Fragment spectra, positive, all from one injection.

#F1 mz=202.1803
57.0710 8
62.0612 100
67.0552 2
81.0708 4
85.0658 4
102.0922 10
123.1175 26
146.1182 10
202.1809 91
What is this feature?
Small ions: 146.1182 C7H16NO2+, 102.0922 C5H12NO+. Observed at 375 s.

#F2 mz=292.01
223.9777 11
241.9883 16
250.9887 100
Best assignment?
Likely inorganic or metal-containing ion. Confidence 0.80. Observed at 376 s.

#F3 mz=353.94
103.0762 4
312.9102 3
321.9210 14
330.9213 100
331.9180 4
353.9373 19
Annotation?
Likely inorganic or metal-containing ion. Confidence 0.80. Observed at 377 s.

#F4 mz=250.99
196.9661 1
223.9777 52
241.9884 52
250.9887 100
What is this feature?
Likely inorganic or metal-containing ion. Confidence 0.80. Observed at 382 s.

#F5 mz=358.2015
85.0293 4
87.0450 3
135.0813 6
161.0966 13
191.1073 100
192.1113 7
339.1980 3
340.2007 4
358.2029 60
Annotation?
Small ions: 135.0813 C9H11O+. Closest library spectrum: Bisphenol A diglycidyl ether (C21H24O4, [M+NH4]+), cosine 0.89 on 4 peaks; too weak to name it. Observed at 383 s.

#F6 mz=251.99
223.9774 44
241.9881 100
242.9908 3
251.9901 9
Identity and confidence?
Likely inorganic or metal-containing ion. Confidence 0.80. Observed at 383 s.

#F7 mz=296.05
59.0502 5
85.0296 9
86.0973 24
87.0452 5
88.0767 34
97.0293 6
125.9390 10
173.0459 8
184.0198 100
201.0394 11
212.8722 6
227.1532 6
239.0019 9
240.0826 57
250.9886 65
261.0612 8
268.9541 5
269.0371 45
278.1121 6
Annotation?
Small ions: 86.0973 C5H12N+. Observed at 384 s.

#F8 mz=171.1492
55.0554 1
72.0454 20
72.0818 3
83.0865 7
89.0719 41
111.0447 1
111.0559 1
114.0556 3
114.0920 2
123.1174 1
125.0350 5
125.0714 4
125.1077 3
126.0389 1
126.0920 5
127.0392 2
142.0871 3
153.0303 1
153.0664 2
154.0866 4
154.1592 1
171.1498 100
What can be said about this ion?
Small ions: 126.0920 C7H12NO+, 125.1077 C7H13N2+, 114.0920 C6H12NO+, 89.0719 C3H9N2O+. Observed at 384 s.

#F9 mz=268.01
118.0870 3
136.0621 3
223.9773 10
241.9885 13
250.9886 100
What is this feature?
Likely inorganic or metal-containing ion. Confidence 0.80. Observed at 386 s.

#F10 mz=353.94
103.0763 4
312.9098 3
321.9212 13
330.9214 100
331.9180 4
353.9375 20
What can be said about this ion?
Likely inorganic or metal-containing ion. Confidence 0.80. Observed at 388 s.

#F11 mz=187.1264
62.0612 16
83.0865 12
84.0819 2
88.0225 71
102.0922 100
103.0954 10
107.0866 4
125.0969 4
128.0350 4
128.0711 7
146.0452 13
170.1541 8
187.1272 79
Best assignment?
Unassigned. Observed at 388 s.

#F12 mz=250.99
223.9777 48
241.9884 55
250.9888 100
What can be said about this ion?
Likely inorganic or metal-containing ion. Confidence 0.80. Observed at 403 s.

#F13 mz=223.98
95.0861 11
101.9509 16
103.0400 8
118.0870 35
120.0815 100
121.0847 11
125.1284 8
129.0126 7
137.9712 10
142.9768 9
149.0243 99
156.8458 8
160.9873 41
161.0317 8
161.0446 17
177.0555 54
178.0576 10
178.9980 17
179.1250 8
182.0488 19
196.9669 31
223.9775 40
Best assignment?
Unknown. Observed at 404 s.

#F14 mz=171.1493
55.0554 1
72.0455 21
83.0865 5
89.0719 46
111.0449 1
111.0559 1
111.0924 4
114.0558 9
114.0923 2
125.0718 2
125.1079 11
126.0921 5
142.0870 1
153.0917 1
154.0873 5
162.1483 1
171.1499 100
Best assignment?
Small ions: 126.0921 C7H12NO+, 125.1079 C7H13N2+, 111.0924 C6H11N2+. Observed at 405 s.

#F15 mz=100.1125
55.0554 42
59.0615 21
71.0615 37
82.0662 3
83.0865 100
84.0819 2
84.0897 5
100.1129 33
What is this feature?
No confident match or formula. Observed at 410 s.

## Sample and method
Source: Avena barbata
Mass spectrometer: Q Exactive
Preparation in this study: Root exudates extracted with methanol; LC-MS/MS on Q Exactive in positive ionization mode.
This injection: method: positive mode, MS/MS, Q Exactive; time: 12 weeks; setting: hydroponic culture; extract: methanol; material: root exudate
Dataset: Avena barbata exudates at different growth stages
